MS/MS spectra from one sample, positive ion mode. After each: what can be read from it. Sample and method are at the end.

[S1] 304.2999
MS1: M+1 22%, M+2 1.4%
304.3010;100.0 <C21H38N+ precursor>
80.0499;40.4 <C5H6N+>
69.0703;6.2 <C5H9+>
111.1173;5.7 <C8H15+>
57.0702;5.7 <C4H9+>
71.0857;1.8 <C5H11+>
91.0544;1.7 <C7H7+>
117.0734;1.5
75.0263;1.4
93.0370;1.2
85.1014;0.8
199.1697;0.8
55.0545;0.7
Interpretation: Likely Cetylpyridinium, CCCCCCCCCCCCCCCC[n+]1ccccc1 or a close isomer (C21H38N, [M]+). Likely class: Pyridines and derivatives. Retention 10.2 min. Collision energy 35.
Possible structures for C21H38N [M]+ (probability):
Cetylpyridinium, CCCCCCCCCCCCCCCC[n+]1ccccc1 81%
Benzododecinium, CCCCCCCCCCCC[N+](C)(C)Cc1ccccc1 3%
none of these 16%

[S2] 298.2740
57.0702;100.0 <C4H9+>
76.0398;47.6 <C2H6NO2+>
71.0860;43.5 <C5H11+>
85.1014;34.4 <C6H13+>
69.0702;17.2 <C5H9+>
83.0858;13.7 <C6H11+>
97.1017;11.7 <C7H13+>
71.0877;10.1
84.9834;9.2
287.9575;8.3
74.0965;7.5 <C4H12N+>
62.8895;7.4
177.9574;7.3
109.9931;6.7
Interpretation: C18H36NO2+; most likely C18H35NO2 as [M+H]+. No structure assigned. Likely class: Carboxylic acids and derivatives. The spectrum may be mixed. Retention 10.2 min. Collision energy 35.

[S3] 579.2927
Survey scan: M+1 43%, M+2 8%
301.1422;100.0 <C16H22NaO4+>
95.0853;1.7
135.1512;1.7
453.4497;1.4
373.1066;1.4
291.1609;1.4
255.1296;1.3
228.2847;1.3
145.1170;1.3
320.9790;1.3
77.9726;1.3
125.9466;1.3
61.9376;1.2
Interpretation: Best ion formula, uncertain: C32H44NaO8+. A better scan would help confirm this. Retention 10.3 min. Collision energy 35.

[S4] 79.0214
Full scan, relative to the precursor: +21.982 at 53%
63.9981;100.0
79.0216;77.6 <C2H7OS+ precursor>
61.0110;20.7 <C2H5S+>
62.9902;5.7 <CH3OS+>
62.0187;3.0
Interpretation: Dimethyl sulfoxide, C[S+](C)[O-]; C2H6OS, [M+H]+. No standard was run. Retention 10.3 min. Collision energy 35.
Possible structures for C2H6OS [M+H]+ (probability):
Dimethyl sulfoxide, C[S+](C)[O-] 90%
none of these 10%

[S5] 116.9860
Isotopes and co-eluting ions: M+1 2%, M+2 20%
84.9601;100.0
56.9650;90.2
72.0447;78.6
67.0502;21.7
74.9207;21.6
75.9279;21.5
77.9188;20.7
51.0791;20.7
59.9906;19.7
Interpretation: Likely inorganic or metal-containing ion. A better scan would help confirm this. Retention 10.1 min. Collision energy 35.

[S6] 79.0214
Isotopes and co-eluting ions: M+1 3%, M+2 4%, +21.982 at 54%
63.9981;100.0
79.0217;64.9 <C2H7OS+ precursor>
61.0110;16.7 <C2H5S+>
62.0188;5.8
62.9902;2.8
64.8190;2.2
73.8237;2.2
73.5959;1.9
Interpretation: Dimethyl sulfoxide, C[S+](C)[O-]; C2H6OS, [M+H]+. No standard was run. Retention 10.2 min. Collision energy 35.
Possible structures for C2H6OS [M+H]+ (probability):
Dimethyl sulfoxide, C[S+](C)[O-] 90%
none of these 10%

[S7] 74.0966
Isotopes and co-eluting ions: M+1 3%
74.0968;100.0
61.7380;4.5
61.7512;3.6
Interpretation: Best ion formula, uncertain: C4H12N+. A better scan would help confirm this. Retention 10.1 min. Collision energy 35.

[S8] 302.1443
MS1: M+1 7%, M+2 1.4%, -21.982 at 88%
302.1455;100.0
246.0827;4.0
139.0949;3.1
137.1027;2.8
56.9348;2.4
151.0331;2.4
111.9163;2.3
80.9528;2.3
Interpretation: Best ion formula, uncertain: C16H22NaO4+. The selected precursor is its M+1 isotope peak. Retention 10.2 min. Collision energy 35.

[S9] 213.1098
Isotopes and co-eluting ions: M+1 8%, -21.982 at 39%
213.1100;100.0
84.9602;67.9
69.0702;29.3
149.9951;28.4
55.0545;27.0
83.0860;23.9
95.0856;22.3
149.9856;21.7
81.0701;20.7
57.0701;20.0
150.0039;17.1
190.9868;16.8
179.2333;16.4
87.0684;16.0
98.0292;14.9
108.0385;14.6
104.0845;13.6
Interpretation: Composition C9H18NaO4+; not identified further. This ion alone may not settle the call. Retention 10.1 min. Collision energy 35.

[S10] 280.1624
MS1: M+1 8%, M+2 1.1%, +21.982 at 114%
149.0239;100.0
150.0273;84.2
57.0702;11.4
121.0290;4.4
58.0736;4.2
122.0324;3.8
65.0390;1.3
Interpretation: C16H23O4+; most likely C16H22O4 as [M+H]+. No structure assigned. Likely class: Benzene and substituted derivatives. The selected precursor is its M+1 isotope peak. Retention 10.3 min. Collision energy 35.

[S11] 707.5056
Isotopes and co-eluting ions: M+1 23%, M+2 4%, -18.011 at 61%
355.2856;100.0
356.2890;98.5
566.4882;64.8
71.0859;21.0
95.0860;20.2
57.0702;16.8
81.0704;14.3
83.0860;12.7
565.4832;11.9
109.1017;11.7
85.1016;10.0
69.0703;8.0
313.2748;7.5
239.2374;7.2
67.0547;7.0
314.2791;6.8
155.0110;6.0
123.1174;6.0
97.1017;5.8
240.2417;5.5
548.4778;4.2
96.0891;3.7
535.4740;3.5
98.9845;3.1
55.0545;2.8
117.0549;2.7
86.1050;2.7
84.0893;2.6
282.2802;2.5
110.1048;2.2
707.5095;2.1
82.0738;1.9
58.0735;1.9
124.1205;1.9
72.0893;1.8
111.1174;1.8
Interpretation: Best ion formula, uncertain: C37H73NO9P+. Likely class: Glycerophospholipids. The selected precursor is its M+1 isotope peak. Retention 10.3 min. Collision energy 35.

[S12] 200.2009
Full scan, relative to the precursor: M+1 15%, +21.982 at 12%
200.2016;100.0 <C12H26NO+ precursor>
57.0702;5.3 <C4H9+ (piece *CCCC)>
72.0448;4.8 <C3H6NO+>
71.0859;4.4 <C5H11+ (piece *CCCCC)>
116.1075;3.8 <C6H14NO+ (piece *CCCC(=O)N(C)C)>
69.0702;2.8 <C5H9+>
102.0918;2.8 <C5H12NO+ (piece *CCC(=O)N(C)C)>
70.0735;1.7
130.1231;1.6 <C7H16NO+ (piece *CCCCC(=O)N(C)C)>
55.0544;1.1 <C4H7+>
100.0762;1.0 <C5H10NO+ (piece *CCC(=O)N(C)C)>
112.1208;1.0
85.1015;0.9 <C6H13+ (piece *CCCCCC)>
71.0495;0.9 <C4H7O+>
81.0701;0.8 <C6H9+>
161.8262;0.7
126.0378;0.6
67.0546;0.6 <C5H7+>
109.0428;0.6
108.9963;0.6
83.0858;0.6 <C6H11+>
Interpretation: Likely N,N-Dimethyldecanamide, CCCCCCCCCC(=O)N(C)C (C12H25NO, [M+H]+). Likely class: Fatty Acyls. Retention 10.2 min. Collision energy 35.
Possible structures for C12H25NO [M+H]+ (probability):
N,N-Dimethyldecanamide, CCCCCCCCCC(=O)N(C)C 76%
none of these 24%

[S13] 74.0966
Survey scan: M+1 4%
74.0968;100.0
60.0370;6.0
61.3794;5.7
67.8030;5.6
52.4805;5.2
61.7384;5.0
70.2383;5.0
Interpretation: Best ion formula, uncertain: C4H12N+. A better scan would help confirm this. Retention 10.2 min. Collision energy 35.

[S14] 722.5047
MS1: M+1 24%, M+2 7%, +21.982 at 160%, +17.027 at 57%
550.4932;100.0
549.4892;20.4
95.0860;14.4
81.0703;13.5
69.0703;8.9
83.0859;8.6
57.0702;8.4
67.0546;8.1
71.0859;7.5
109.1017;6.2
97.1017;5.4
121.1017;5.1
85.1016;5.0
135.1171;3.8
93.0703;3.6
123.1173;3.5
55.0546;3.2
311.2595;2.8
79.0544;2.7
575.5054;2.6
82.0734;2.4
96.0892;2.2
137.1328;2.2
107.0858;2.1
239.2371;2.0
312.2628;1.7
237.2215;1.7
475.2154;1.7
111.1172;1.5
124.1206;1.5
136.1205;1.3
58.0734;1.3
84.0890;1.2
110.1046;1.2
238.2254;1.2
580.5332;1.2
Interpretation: Composition C38H74O10P+; not identified further. The selected precursor is its M+1 isotope peak. Retention 10.1 min. Collision energy 35.

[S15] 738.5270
164.0089;100.0
120.9667;87.1
549.4897;77.3 <C35H65O4+>
597.4879;47.7 <C32H70O7P+>
695.4648;33.7
575.5057;27.9 <C37H67O4+>
95.0860;23.1 <C7H11+>
81.0703;19.3 <C6H9+>
69.0703;16.8 <C5H9+>
83.0860;13.7 <C6H11+>
67.0546;11.6 <C5H7+>
121.1017;9.9 <C9H13+>
97.1017;9.8 <C7H13+>
109.1017;9.6 <C8H13+>
135.1175;9.3 <C10H15+>
413.2085;6.4
93.0703;5.9 <C7H9+>
71.0859;5.6 <C5H11+>
123.1174;5.3 <C9H15+>
107.0860;4.6 <C8H11+>
237.2222;4.4 <C16H29O+>
79.0546;4.0
85.1017;3.8
149.1331;3.7
111.1172;3.7
57.0702;3.5
55.0546;3.3
145.9982;3.2
615.4999;3.2
441.2394;3.1
137.1331;2.8
311.2594;2.6
265.2536;2.2
459.2490;1.8
219.2116;1.7
176.9930;1.5
Interpretation: Composition C38H77NO10P+; not identified further. Likely class: Glycerophospholipids. The spectrum may be mixed. Retention 10.1 min. Collision energy 35.

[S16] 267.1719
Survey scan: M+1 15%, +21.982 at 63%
98.9847;100.0 <H4O4P+>
155.0471;3.4
57.0701;2.3
107.0860;1.1
Interpretation: Likely Tributyl phosphate, CCCCOP(=O)(OCCCC)OCCCC (C12H27O4P, [M+H]+). Likely class: Organic phosphoric acids and derivatives. Retention 10.2 min. Collision energy 35.
Possible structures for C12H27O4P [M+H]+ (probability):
Tributyl phosphate, CCCCOP(=O)(OCCCC)OCCCC 75%
Triisobutyl phosphate, CC(C)COP(=O)(OCC(C)C)OCC(C)C 6%
none of these 19%

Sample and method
Organism or sample type: Vibrio cholerae
Instrument: Thermo Fusion Orbitrap
Strain: N16961 background
Material: bacterial cells
Method: rp pos
This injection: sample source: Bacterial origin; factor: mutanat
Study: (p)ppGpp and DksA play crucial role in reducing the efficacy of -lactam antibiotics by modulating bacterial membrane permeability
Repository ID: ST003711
